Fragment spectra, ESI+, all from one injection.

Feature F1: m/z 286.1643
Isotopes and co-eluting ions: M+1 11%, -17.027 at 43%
strong (>30%): 58.066 [C3H8N+] 165.091 [C10H13O2+] 140.144 [C9H18N+]
medium (5-30%): 251.129 [C14H19O4+ (H2O + NH3 lost)] 205.124 [C13H17O2+ (CH7NO3 lost)] 57.071 [C4H9+] 123.080 [C8H11O+] 177.069 223.133 [C13H19O3+ (CH5NO2 lost)] 233.117 187.111 269.137 125.060 [C7H9O2+] 121.101 [C9H13+] 97.102 [C7H13+] 141.147 169.085 95.086 [C7H11+] 59.069 81.071 [C6H9+] 111.044 [C6H7O2+] 75.953
Interpretation: Best ion formula, uncertain: C14H24NO5+. Observed at 7.9 min. Energy setting: 30.

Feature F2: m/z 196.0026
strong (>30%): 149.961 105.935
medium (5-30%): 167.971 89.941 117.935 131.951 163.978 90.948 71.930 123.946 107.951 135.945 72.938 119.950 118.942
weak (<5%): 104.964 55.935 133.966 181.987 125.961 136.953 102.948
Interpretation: Reads as inorganic or metal-containing ion. Observed at 7.9 min. Energy setting: 30.

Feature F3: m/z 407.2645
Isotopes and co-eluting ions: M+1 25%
strong (>30%): 129.102 [C6H13N2O+]
medium (5-30%): 260.196 120.081 [C8H10N+] 276.169 84.081 [C5H10N+] 294.182 [C15H24N3O3+]
weak (<5%): 231.148 130.106 243.170 147.112 259.144
Interpretation: [M+H]+ of C21H34N4O4; a weak lead is Lys-Phe-Leu, CC(C)CC(NC(=O)C(Cc1ccccc1)NC(=O)C(N)CCCCN)C(=O)O or something close to it. Class: Polypeptides. Observed at 8.0 min. Energy setting: 30.
Chance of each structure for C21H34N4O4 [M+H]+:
0.08 Lys-Phe-Leu, CC(C)CC(NC(=O)C(Cc1ccccc1)NC(=O)C(N)CCCCN)C(=O)O
0.05 Lys-Phe-Ile, CCC(C)C(NC(=O)C(Cc1ccccc1)NC(=O)C(N)CCCCN)C(=O)O
0.87 none of these

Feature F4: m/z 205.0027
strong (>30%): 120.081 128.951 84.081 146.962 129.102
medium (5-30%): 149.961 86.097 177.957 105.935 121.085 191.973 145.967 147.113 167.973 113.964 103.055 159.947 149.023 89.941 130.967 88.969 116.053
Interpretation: Likely iron adduct ion: FeC5H11NO4+. Observed at 8.0 min. Energy setting: 30.

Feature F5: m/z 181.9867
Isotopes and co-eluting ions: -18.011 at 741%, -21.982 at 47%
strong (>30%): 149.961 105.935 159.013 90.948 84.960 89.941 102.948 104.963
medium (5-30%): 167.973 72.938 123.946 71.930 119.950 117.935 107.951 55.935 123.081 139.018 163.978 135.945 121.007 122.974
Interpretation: Reads as inorganic or metal-containing ion. Observed at 8.0 min. Energy setting: 30.

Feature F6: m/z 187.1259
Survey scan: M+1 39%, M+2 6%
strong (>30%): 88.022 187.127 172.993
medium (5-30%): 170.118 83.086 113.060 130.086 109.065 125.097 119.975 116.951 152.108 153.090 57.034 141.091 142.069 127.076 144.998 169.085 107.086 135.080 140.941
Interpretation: Small ions: 83.086 C6H11+. Observed at 8.0 min. Energy setting: 30.

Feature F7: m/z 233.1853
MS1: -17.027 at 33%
strong (>30%): 170.118 [C9H16NO2+ (C2H9NO lost)] 217.106 120.081 [C8H10N+] 233.185 [C11H25N2O3+ (precursor)] 189.139 174.129
medium (5-30%): 173.081 86.097 [C5H12N+] 58.066 [C3H8N+] 199.096 155.071 153.090 111.044 [C6H7O2+] 101.060 [C5H9O2+] 169.087 104.072 [C4H10NO2+] 171.101 151.112 [C10H15O+ (CH10N2O2 lost)] 109.065 [C7H9O+] 190.142 57.071 [C4H9+]
Interpretation: Best ion formula, uncertain: C11H25N2O3+. Observed at 8.0 min. Energy setting: 30.

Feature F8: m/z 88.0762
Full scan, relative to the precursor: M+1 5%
strong (>30%): 88.076 [C4H10NO+ (precursor)]
medium (5-30%): 70.066 [C4H8N+ (H2O lost)]
weak (<5%): 72.999 69.071 56.050 72.045
Interpretation: Composition C4H10NO+; not identified further. Observed at 8.0 min. Energy setting: 30.
Chance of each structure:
0.28 Diethanolamine, OCCNCCO as [M+H-H2O]+
0.05 1,2-dimethylaziridin-2-ol, CN1CC1(C)O as [M+H]+
0.04 2-(1-Aziridinyl)ethanol, OCCN1CC1 as [M+H]+
0.63 none of these

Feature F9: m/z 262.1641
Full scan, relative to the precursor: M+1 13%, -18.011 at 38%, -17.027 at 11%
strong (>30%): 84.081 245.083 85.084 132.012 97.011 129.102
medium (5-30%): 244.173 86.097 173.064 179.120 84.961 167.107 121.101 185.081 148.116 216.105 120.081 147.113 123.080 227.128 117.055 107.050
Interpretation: Best ion formula, uncertain: C12H24NO5+. Much of the strong signal is not assigned to this ion. Observed at 8.0 min. Energy setting: 30.

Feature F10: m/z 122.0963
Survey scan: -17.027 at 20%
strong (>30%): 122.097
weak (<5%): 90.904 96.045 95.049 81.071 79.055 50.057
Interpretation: Composition C8H12N+; not identified further. This scan alone may not settle the call. Observed at 8.0 min. Energy setting: 30.

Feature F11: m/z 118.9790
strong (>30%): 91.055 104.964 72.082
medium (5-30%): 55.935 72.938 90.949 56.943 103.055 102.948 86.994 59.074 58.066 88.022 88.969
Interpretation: Reads as inorganic or metal-containing ion. This scan alone may not settle the call. Observed at 8.0 min. Energy setting: 30.

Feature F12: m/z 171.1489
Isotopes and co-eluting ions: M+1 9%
strong (>30%): 171.149 [C9H19N2O+ (precursor)] 89.072 [C3H9N2O+ (C6H10 lost)]
medium (5-30%): 72.045 [C3H6NO+ (C6H13N lost)] 157.018
weak (<5%): 83.086 [C6H11+ (C3H8N2O lost)] 158.017 125.097 [C8H13O+ (CH6N2 lost)] 92.050 107.086 93.058 111.081 55.055 153.090 73.040 69.071 126.955
Interpretation: [M+H]+ of C9H18N2O; best candidate, uncertain: 3-Cyclohexyl-1,1-dimethylurea, CN(C)C(=O)NC1CCCCC1. Observed at 8.0 min. Energy setting: 30.
Chance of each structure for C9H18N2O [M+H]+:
0.64 3-Cyclohexyl-1,1-dimethylurea, CN(C)C(=O)NC1CCCCC1
0.36 none of these

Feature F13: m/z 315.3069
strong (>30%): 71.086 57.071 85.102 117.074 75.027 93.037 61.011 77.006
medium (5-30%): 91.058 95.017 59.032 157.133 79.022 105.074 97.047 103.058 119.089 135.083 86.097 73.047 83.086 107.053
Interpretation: Small ions: 86.097 C5H12N+, 85.102 C6H13+, 83.086 C6H11+, 71.086 C5H11+. Observed at 8.0 min. Energy setting: 30.

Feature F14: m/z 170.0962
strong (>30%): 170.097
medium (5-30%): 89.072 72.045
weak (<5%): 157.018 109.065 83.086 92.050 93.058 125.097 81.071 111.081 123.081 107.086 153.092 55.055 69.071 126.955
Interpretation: Composition C12H12N+; not identified further. Observed at 7.9 min. Energy setting: 30.

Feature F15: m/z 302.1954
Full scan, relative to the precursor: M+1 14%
strong (>30%): 267.122 57.071 [C4H9+] 71.086 [C5H11+] 179.106 58.066 [C3H8N+] 137.095 88.076 [C4H10NO+] 85.102 [C6H13+] 239.128 [C13H19O4+ (C2H9NO lost)] 181.087 165.091 [C10H13O2+] 174.131 192.938 109.065 [C7H9O+] 139.076 [C8H11O2+] 155.178 59.032
Interpretation: Best ion formula, uncertain: C15H28NO5+. Observed at 8.0 min. Energy setting: 30.

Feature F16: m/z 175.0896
strong (>30%): 88.022 [C3H6NS+ (C4H9NO lost)] 130.033 [C5H8NOS+ (C2H7N lost)]
medium (5-30%): 114.957 117.980 175.090 [C7H15N2OS+ (precursor)] 161.009 115.964 132.967 116.972
weak (<5%): 113.964 160.014 161.969 98.960 72.938 143.959
Interpretation: C7H15N2OS+; most likely C7H14N2OS as [M+H]+. No structure assigned. Observed at 8.0 min. Energy setting: 30.
Chance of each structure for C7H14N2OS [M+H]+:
0.37 N,N-dimethylmorpholine-4-carbothioamide, CN(C)C(=S)N1CCOCC1
0.63 none of these

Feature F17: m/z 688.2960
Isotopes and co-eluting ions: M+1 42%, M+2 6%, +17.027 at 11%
strong (>30%): 70.066 [C4H8N+] 326.169 183.150 [C10H19N2O+] 262.105 [C9H16N3O6+] 211.145 [C11H19N2O2+] 472.242 [C20H34N5O8+]
medium (5-30%): 314.116 [C17H12N7+] 147.077 [C5H11N2O3+] 86.097 [C5H12N+] 173.074 [C7H13N2OS+] 201.068 [C6H11N5OS+•] 286.120 429.178 245.076 327.176 76.022 [C2H6NS+] 244.093 280.128 227.066 [C9H11N2O5+] 375.185 454.232 [C20H32N5O7+] 217.064
Interpretation: Best ion formula, uncertain: C28H46N7O11S+. Observed at 8.0 min. Energy setting: 30.

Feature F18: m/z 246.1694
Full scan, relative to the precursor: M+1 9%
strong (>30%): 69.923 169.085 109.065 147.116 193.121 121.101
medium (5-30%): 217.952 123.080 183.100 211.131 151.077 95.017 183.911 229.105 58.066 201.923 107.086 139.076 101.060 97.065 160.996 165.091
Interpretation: Best ion formula, uncertain: C12H24NO4+. This scan alone may not settle the call. Observed at 8.0 min. Energy setting: 30.

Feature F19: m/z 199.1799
strong (>30%): 74.097 [C4H12N+] 199.181 [C11H23N2O+ (precursor)]
medium (5-30%): 100.076 [C5H10NO+ (C6H13N lost)] 106.964 139.076 69.071 [C5H9+] 152.970 83.086 [C6H11+] 111.118 [C8H15+ (C3H8N2O lost)] 81.071 [C6H9+] 107.086 [C8H11+ (C3H12N2O lost)] 58.066 [C3H8N+] 93.071 [C7H9+] 181.087 121.101 [C9H13+ (C2H10N2O lost)] 95.086 [C7H11+] 123.080 153.090 57.071 [C4H9+] 72.045 [C3H6NO+] 182.190 163.149
Interpretation: C11H23N2O+; most likely C11H22N2O as [M+H]+. No structure assigned. Class: Organic carbonic acids and derivatives. Observed at 8.0 min. Energy setting: 30.
Chance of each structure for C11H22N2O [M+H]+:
0.42 3-cyclohexyl-1,1-diethylurea, CCN(CC)C(=O)NC1CCCCC1
0.06 3-(cyclopentylmethyl)-1,1-diethylurea, CCN(CC)C(=O)NCC1CCCC1
0.52 none of these

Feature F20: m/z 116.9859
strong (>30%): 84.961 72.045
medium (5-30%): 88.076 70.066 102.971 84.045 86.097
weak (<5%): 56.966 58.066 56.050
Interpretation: Losses from the precursor: CH4O to 84.961. Observed at 7.9 min. Energy setting: 30.

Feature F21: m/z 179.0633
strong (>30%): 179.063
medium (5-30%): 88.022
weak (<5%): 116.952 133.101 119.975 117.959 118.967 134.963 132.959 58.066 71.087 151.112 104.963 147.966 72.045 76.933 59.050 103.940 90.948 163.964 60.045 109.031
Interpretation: Reads as inorganic or metal-containing ion. This scan alone may not settle the call. Observed at 7.9 min. Energy setting: 30.

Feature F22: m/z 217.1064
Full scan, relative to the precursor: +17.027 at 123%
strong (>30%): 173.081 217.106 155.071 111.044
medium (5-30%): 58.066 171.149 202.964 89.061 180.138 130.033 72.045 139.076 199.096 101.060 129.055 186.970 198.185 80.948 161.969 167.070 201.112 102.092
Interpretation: Small ions: 155.071 C8H11O3+, 129.055 C6H9O3+, 111.044 C6H7O2+, 101.060 C5H9O2+, 89.061 C4H9O2+. Commonly read as 89.061 (polyethylene glycol unit), though other structures fit. Observed at 7.9 min. Energy setting: 30.

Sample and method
Source: Homo sapiens
Instrument: Agilent 6545 QTOF
Strain: MDA-MB-231
Genotype: KDM2B knockdown (shKDM2B)
Material: breast cancer cells
Extract: 80% methanol
Sample: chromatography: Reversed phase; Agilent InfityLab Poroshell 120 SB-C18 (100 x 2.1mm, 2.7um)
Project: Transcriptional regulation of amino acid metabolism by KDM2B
